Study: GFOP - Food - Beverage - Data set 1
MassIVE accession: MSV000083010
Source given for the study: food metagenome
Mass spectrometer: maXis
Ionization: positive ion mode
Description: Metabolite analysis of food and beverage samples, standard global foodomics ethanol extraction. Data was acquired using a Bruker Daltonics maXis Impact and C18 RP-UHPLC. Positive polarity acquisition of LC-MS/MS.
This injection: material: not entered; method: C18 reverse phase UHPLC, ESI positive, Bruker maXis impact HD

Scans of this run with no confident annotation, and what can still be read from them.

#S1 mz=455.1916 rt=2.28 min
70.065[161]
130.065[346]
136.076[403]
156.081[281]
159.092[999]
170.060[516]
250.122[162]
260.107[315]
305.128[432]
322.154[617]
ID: Tentatively NC(Cc1c[nH]c2ccccc12)C(=O)NC(Cc1ccc(O)cc1)C(=O)NC(CO)C(=O)O or a related isomer (C23H26N4O6, [M+H]+). (p = 0.70).
Possible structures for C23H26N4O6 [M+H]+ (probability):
- NC(Cc1c[nH]c2ccccc12)C(=O)NC(Cc1ccc(O)cc1)C(=O)NC(CO)C(=O)O: 0.70
- none of these: 0.30
Assigned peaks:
- 322.154 = C19H20N3O2+
- 305.128 = C19H17N2O2+
- 260.107 = C18H14NO+
- 250.122 = C17H16NO+
- 170.060 = C11H8NO+
- 159.092 = C10H11N2+
- 156.081 = C11H10N+
- 136.076 = C8H10NO+
- 130.065 = C9H8N+
- 70.065 = C4H8N+

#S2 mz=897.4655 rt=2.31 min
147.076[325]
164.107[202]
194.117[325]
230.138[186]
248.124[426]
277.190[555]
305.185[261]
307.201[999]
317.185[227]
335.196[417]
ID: Small ions: 164.107 C10H14NO+, 147.076 C5H11N2O3+.

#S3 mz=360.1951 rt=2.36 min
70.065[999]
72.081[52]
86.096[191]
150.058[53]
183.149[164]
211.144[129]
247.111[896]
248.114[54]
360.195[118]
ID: Tentatively Ile-Pro-Met, CCC(C)C(N)C(=O)N1CCCC1C(=O)NC(CCSC)C(=O)O or a related isomer (C16H29N3O4S, [M+H]+). (p = 0.50).
Assigned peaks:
- 360.195 = precursor
- 247.111 = C10H19N2O3S+
- 211.144 = C11H19N2O2+
- 183.149 = C10H19N2O+
- 150.058 = C5H12NO2S+
- 86.096 = C5H12N+
- 72.081 = C4H10N+
- 70.065 = C4H8N+

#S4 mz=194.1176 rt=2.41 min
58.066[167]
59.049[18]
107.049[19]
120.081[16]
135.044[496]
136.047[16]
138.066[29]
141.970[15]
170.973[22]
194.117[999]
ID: [M]+ of C11H16NO2; best candidate, uncertain: (4-carboxyphenyl)methyl-trimethylazanium, C[N+](C)(C)Cc1ccc(C(=O)O)cc1. (p = 0.57).
Possible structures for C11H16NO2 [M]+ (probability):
- (4-carboxyphenyl)methyl-trimethylazanium, C[N+](C)(C)Cc1ccc(C(=O)O)cc1: 0.57
- (3-carboxyphenyl)methyl-trimethylazanium, C[N+](C)(C)Cc1cccc(C(=O)O)c1: 0.06
- none of these: 0.37
Assigned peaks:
- 194.117 = precursor
- 135.044 = C8H7O2+ loss of C3H9N
- 58.066 = C3H8N+

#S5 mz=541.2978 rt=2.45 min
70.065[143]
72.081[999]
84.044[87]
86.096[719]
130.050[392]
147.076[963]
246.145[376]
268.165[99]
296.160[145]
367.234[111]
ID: Ion C24H41N6O8+, likely [M+H]+ of C24H40N6O8; structure open. (p = 0.89).
Assigned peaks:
- 296.160 = C14H22N3O4+
- 268.165 = C13H22N3O3+
- 246.145 = C10H20N3O4+
- 147.076 = C5H11N2O3+
- 130.050 = C5H8NO3+
- 86.096 = C5H12N+
- 84.044 = C4H6NO+
- 72.081 = C4H10N+
- 70.065 = C4H8N+

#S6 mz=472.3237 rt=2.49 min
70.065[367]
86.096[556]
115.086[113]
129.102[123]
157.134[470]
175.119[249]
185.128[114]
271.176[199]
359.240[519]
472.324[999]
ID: Ion C21H42N7O5+, likely [M+H]+ of C21H41N7O5; structure open. (p = 0.90).
Assigned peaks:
- 472.324 = precursor
- 359.240 = C15H31N6O4+
- 271.176 = C12H23N4O3+
- 185.128 = C9H17N2O2+
- 175.119 = C6H15N4O2+
- 157.134 = C8H17N2O+
- 129.102 = C6H13N2O+
- 115.086 = C5H11N2O+
- 86.096 = C5H12N+
- 70.065 = C4H8N+

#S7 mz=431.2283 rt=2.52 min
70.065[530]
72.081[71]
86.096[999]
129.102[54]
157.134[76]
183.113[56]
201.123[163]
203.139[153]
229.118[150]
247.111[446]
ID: Tentative formulas, best first: C22H31N4O5+, score 0.17; C19H33N6NaO2P+, score 0.12. Small ions: 157.134 C8H17N2O+, 129.102 C6H13N2O+, 86.096 C5H12N+, 72.081 C4H10N+, 70.065 C4H8N+.

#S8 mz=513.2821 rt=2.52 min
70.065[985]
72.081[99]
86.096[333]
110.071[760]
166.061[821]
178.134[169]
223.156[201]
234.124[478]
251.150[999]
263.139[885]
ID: Tentatively Angiotensin I/II (5-8), CCC(C)C(N)C(=O)NC(Cc1cnc[nH]1)C(=O)N1CCCC1C(=O)NC(Cc1ccccc1)C(=O)O or a related isomer (C26H36N6O5, [M+H]+). (p = 0.53).
Possible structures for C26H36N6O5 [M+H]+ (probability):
- Angiotensin I/II (5-8), CCC(C)C(N)C(=O)NC(Cc1cnc[nH]1)C(=O)N1CCCC1C(=O)NC(Cc1ccccc1)C(=O)O: 0.53
- CC(C)CC(N)C(=O)NC(Cc1cnc[nH]1)C(=O)N1CCCC1C(=O)NC(Cc1ccccc1)C(=O)O (in silico): 0.05
- none of these: 0.42
Assigned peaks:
- 263.139 = C14H19N2O3+
- 251.150 = C12H19N4O2+
- 234.124 = C12H16N3O2+
- 223.156 = C11H19N4O+
- 178.134 = C10H16N3+
- 166.061 = C7H8N3O2+
- 110.071 = C5H8N3+
- 86.096 = C5H12N+
- 72.081 = C4H10N+
- 70.065 = C4H8N+

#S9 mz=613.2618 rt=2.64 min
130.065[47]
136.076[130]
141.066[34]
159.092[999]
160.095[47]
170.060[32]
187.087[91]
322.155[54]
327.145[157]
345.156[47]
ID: Small ions: 159.092 C10H11N2+, 136.076 C8H10NO+.

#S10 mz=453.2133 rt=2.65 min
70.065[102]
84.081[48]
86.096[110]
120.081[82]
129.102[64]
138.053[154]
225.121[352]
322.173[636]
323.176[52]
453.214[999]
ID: Tentatively CSCCC(NC(=O)C1CCCN1C(=O)C(CC(C)C)NC(=O)C(C)N)C(=O)O or a related isomer (C19H34N4O5S, [M+Na]+). Likely class: Polypeptides. Another ion of the same compound would help confirm this. (p = 0.51).
Assigned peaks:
- 453.214 = precursor
- 322.173 = C14H25N3NaO4+
- 225.121 = C9H18N2NaO3+
- 138.053 = C5H9NNaO2+
- 129.102 = C6H13N2O+
- 120.081 = C8H10N+
- 86.096 = C5H12N+
- 84.081 = C5H10N+
- 70.065 = C4H8N+

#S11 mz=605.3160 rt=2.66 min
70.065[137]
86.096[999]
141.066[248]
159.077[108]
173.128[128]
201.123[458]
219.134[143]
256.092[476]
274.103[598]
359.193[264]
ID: Tentatively CCC(C)C(NC(=O)C(CC(=O)O)NC(=O)C(CO)NC(=O)C(C)N)C(=O)NC(CO)C(=O)NC(CC(C)C)C(=O)O or a related isomer (C25H44N6O11, [M+H]+). (p = 0.50).
Possible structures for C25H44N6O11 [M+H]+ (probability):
- CCC(C)C(NC(=O)C(CC(=O)O)NC(=O)C(CO)NC(=O)C(C)N)C(=O)NC(CO)C(=O)NC(CC(C)C)C(=O)O: 0.17
- CCC(C)C(NC(=O)C(CO)NC(=O)C(NC(=O)C(CC(=O)O)NC(=O)C(CO)NC(=O)C(C)N)C(C)CC)C(=O)O (in silico): 0.03
- none of these: 0.80
Assigned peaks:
- 274.103 = C10H16N3O6+
- 256.092 = C10H14N3O5+
- 219.134 = C9H19N2O4+
- 201.123 = C9H17N2O3+
- 173.128 = C8H17N2O2+
- 159.077 = C6H11N2O3+
- 141.066 = C6H9N2O2+
- 86.096 = C5H12N+
- 70.065 = C4H8N+

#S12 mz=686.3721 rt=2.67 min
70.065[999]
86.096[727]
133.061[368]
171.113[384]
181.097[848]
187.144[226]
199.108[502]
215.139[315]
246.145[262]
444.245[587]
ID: Small ions: 171.113 C8H15N2O2+, 86.096 C5H12N+, 70.065 C4H8N+.

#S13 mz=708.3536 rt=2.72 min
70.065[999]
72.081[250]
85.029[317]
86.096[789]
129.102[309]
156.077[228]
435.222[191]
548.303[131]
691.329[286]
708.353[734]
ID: Tentative formulas, best first: C31H54N3O15+, score 0.44. Neutral losses: NH3 to 691.329. Small ions: 156.077 C6H10N3O2+, 129.102 C6H13N2O+, 86.096 C5H12N+, 85.029 C4H5O2+, 72.081 C4H10N+, 70.065 C4H8N+.

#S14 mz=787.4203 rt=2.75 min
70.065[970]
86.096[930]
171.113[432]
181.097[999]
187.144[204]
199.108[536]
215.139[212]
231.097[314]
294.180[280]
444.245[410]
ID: Ion C34H59N8O13+, likely [M+H]+ of C34H58N8O13; structure open. (p = 0.88).
Assigned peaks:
- 294.180 = C15H24N3O3+
- 231.097 = C9H15N2O5+
- 215.139 = C10H19N2O3+
- 199.108 = C9H15N2O3+
- 187.144 = C9H19N2O2+
- 181.097 = C9H13N2O2+
- 171.113 = C8H15N2O2+
- 86.096 = C5H12N+
- 70.065 = C4H8N+

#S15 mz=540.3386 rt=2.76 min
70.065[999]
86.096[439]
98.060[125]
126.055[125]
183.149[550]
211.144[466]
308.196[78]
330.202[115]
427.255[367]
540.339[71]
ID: Tentatively CCC(C)C(N)C(=O)N1CCCC1C(=O)N1CCCC1C(=O)NC(CC(C)C)C(=O)NC(C(=O)O)C(C)O or a related isomer (C26H45N5O7, [M+H]+). (p = 0.52).
Possible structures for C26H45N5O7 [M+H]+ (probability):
- CCC(C)C(N)C(=O)N1CCCC1C(=O)N1CCCC1C(=O)NC(CC(C)C)C(=O)NC(C(=O)O)C(C)O: 0.28
- CCC(C)C(N)C(=O)N1CCCC1C(=O)N1CCCC1C(=O)NC(C(=O)NC(C(=O)O)C(C)O)C(C)CC (in silico): 0.03
- CC(C)CC(N)C(=O)N1CCCC1C(=O)N1CCCC1C(=O)NC(CC(C)C)C(=O)NC(C(=O)O)C(C)O (in silico): 0.03
- none of these: 0.66
Assigned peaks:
- 540.339 = precursor
- 427.255 = C20H35N4O6+
- 330.202 = C15H28N3O5+
- 308.196 = C16H26N3O3+
- 211.144 = C11H19N2O2+
- 183.149 = C10H19N2O+
- 126.055 = C6H8NO2+
- 98.060 = C5H8NO+
- 86.096 = C5H12N+
- 70.065 = C4H8N+

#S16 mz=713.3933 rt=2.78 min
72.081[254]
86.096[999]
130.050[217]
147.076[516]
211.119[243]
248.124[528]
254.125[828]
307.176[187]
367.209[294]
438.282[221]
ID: Small ions: 147.076 C5H11N2O3+, 130.050 C5H8NO3+, 86.096 C5H12N+, 72.081 C4H10N+.

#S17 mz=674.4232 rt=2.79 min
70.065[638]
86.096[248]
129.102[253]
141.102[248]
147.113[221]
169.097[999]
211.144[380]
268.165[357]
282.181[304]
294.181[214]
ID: Tentatively CCC(C)C(N)C(=O)N1CCCC1C(=O)NC(C)C(=O)NC(C(=O)NC(Cc1ccccc1)C(=O)NC(CCCCN)C(=O)O)C(C)C or a related isomer (C34H55N7O7, [M+H]+). (p = 0.61).
Possible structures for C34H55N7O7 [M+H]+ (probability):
- CCC(C)C(N)C(=O)N1CCCC1C(=O)NC(C)C(=O)NC(C(=O)NC(Cc1ccccc1)C(=O)NC(CCCCN)C(=O)O)C(C)C: 0.61
- none of these: 0.39
Assigned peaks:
- 294.181 = C15H24N3O3+
- 282.181 = C14H24N3O3+
- 268.165 = C13H22N3O3+
- 211.144 = C11H19N2O2+
- 169.097 = C8H13N2O2+
- 147.113 = C6H15N2O2+
- 141.102 = C7H13N2O+
- 129.102 = C6H13N2O+
- 86.096 = C5H12N+
- 70.065 = C4H8N+

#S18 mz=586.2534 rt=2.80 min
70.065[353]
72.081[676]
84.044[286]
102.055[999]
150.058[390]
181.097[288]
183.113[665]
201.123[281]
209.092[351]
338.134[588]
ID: Best ion formula, uncertain: C25H40N5O9S+. (p = 0.56).
Possible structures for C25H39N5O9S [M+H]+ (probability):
- CSCCC(NC(=O)C(NC(=O)C(CCC(=O)O)NC(=O)C1CCCN1C(=O)C1CCC(=O)N1)C(C)C)C(=O)O (in silico): 0.10
- none of these: 0.90
Assigned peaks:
- 338.134 = C15H20N3O6+
- 209.092 = C10H13N2O3+
- 201.123 = C9H17N2O3+
- 183.113 = C9H15N2O2+
- 181.097 = C9H13N2O2+
- 150.058 = C5H12NO2S+
- 102.055 = C4H8NO2+
- 84.044 = C4H6NO+
- 72.081 = C4H10N+
- 70.065 = C4H8N+

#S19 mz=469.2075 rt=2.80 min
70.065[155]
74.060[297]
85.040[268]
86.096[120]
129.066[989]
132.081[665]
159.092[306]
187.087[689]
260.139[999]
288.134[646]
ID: Tentatively CC(O)C(N)C(=O)NC(Cc1c[nH]c2ccccc12)C(=O)NC(Cc1ccc(O)cc1)C(=O)O or a related isomer (C24H28N4O6, [M+H]+). (p = 0.68).
Possible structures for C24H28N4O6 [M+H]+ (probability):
- CC(O)C(N)C(=O)NC(Cc1c[nH]c2ccccc12)C(=O)NC(Cc1ccc(O)cc1)C(=O)O: 0.68
- none of these: 0.32
Assigned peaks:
- 288.134 = C15H18N3O3+
- 260.139 = C14H18N3O2+
- 187.087 = C11H11N2O+
- 159.092 = C10H11N2+
- 132.081 = C9H10N+
- 129.066 = C5H9N2O2+
- 86.096 = C5H12N+
- 85.040 = C3H5N2O+
- 74.060 = C3H8NO+
- 70.065 = C4H8N+

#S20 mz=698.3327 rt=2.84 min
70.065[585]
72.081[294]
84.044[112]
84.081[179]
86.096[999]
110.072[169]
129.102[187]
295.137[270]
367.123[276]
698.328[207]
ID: Small ions: 129.102 C6H13N2O+, 110.072 C5H8N3+, 86.096 C5H12N+, 84.081 C5H10N+, 84.044 C4H6NO+, 72.081 C4H10N+, 70.065 C4H8N+.

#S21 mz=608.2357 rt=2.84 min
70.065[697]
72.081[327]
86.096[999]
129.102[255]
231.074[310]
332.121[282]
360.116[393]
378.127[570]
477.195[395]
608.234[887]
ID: Small ions: 129.102 C6H13N2O+, 86.096 C5H12N+, 72.081 C4H10N+, 70.065 C4H8N+.

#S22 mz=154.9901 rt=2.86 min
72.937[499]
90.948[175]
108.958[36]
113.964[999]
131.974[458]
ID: Reads as inorganic or metal-containing ion. (p = 0.80)

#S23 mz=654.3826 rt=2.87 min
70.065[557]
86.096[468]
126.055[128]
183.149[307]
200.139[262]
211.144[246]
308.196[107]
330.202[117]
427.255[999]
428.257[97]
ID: Tentatively CCC(C)C(NC(=O)C(N)CC(N)=O)C(=O)N1CCCC1C(=O)N1CCCC1C(=O)NC(CC(C)C)C(=O)NC(C(=O)O)C(C)O or a related isomer (C30H51N7O9, [M+H]+). Likely class: Polypeptides. (p = 0.52).
Possible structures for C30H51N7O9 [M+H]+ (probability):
- CCC(C)C(NC(=O)C(N)CC(N)=O)C(=O)N1CCCC1C(=O)N1CCCC1C(=O)NC(CC(C)C)C(=O)NC(C(=O)O)C(C)O: 0.52
- CC(C)CC(NC(=O)C1CCCN1C(=O)C1CCCN1C(=O)C(CC(C)C)NC(=O)C(N)CC(N)=O)C(=O)NC(C(=O)O)C(C)O: 0.06
- CCC(C)C(NC(=O)C1CCCN1C(=O)C1CCCN1C(=O)C(NC(=O)C(N)CC(N)=O)C(C)CC)C(=O)NC(C(=O)O)C(C)O (in silico): 0.03
- none of these: 0.39
Assigned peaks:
- 427.255 = C20H35N4O6+
- 330.202 = C15H28N3O5+
- 308.196 = C16H26N3O3+
- 211.144 = C11H19N2O2+
- 200.139 = C9H18N3O2+
- 183.149 = C10H19N2O+
- 126.055 = C6H8NO2+
- 86.096 = C5H12N+
- 70.065 = C4H8N+

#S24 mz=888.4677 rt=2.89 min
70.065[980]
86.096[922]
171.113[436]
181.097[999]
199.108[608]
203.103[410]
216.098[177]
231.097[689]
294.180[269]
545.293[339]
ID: Ion C38H66N9O15+, likely [M+H]+ of C38H65N9O15; structure open. Likely class: Polypeptides. (p = 0.78).
Assigned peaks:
- 294.180 = C15H24N3O3+
- 231.097 = C9H15N2O5+
- 216.098 = C8H14N3O4+
- 203.103 = C8H15N2O4+
- 199.108 = C9H15N2O3+
- 181.097 = C9H13N2O2+
- 171.113 = C8H15N2O2+
- 86.096 = C5H12N+
- 70.065 = C4H8N+

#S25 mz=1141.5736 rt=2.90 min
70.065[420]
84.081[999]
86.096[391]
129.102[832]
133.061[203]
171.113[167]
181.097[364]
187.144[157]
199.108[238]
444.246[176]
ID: Small ions: 171.113 C8H15N2O2+, 129.102 C6H13N2O+, 86.096 C5H12N+, 84.081 C5H10N+, 70.065 C4H8N+.

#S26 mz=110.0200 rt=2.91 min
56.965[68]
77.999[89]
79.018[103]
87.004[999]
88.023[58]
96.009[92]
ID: Likely magnesium adduct ion: MgC2H7O2Na+. (p = 0.81)

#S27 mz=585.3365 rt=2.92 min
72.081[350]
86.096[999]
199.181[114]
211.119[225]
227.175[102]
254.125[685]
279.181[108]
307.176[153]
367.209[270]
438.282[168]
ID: Small ions: 86.096 C5H12N+, 72.081 C4H10N+.

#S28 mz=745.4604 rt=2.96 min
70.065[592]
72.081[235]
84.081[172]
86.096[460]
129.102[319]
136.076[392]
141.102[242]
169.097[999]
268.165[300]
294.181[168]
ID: Small ions: 169.097 C8H13N2O2+, 141.102 C7H13N2O+, 136.076 C8H10NO+, 129.102 C6H13N2O+, 86.096 C5H12N+, 84.081 C5H10N+, 72.081 C4H10N+, 70.065 C4H8N+.

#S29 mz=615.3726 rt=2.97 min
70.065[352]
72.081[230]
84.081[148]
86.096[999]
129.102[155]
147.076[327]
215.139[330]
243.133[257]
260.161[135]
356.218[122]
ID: Small ions: 147.076 C5H11N2O3+, 129.102 C6H13N2O+, 86.096 C5H12N+, 84.081 C5H10N+, 72.081 C4H10N+, 70.065 C4H8N+.

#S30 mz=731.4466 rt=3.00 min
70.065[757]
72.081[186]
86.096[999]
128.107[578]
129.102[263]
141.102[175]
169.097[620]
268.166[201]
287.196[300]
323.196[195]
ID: Tentative formulas, best first: C40H63N2O10+, score 0.11. Small ions: 169.097 C8H13N2O2+, 141.102 C7H13N2O+, 129.102 C6H13N2O+, 128.107 C7H14NO+, 86.096 C5H12N+, 72.081 C4H10N+, 70.065 C4H8N+.

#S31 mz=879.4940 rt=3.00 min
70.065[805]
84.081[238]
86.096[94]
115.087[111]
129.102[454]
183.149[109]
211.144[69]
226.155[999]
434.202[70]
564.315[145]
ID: Small ions: 129.102 C6H13N2O+, 115.087 C5H11N2O+, 86.096 C5H12N+, 84.081 C5H10N+, 70.065 C4H8N+.

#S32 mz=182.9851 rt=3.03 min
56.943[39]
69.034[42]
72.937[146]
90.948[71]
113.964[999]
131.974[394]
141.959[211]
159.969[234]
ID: Reads as inorganic or metal-containing ion. (p = 0.80)

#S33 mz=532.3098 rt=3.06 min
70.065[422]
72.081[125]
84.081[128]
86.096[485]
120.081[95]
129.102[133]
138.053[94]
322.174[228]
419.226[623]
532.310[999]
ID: Ion C25H43N5NaO6+, likely [M+Na]+ of C25H43N5O6; structure open. (p = 0.78).
Assigned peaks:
- 532.310 = precursor
- 419.226 = C19H32N4NaO5+
- 322.174 = C14H25N3NaO4+
- 138.053 = C5H9NNaO2+
- 129.102 = C6H13N2O+
- 120.081 = C8H10N+
- 86.096 = C5H12N+
- 84.081 = C5H10N+
- 72.081 = C4H10N+
- 70.065 = C4H8N+

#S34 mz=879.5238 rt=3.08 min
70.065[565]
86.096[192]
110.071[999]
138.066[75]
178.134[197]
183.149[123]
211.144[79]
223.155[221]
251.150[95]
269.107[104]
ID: Small ions: 138.066 C6H8N3O+, 110.071 C5H8N3+, 86.096 C5H12N+, 70.065 C4H8N+.
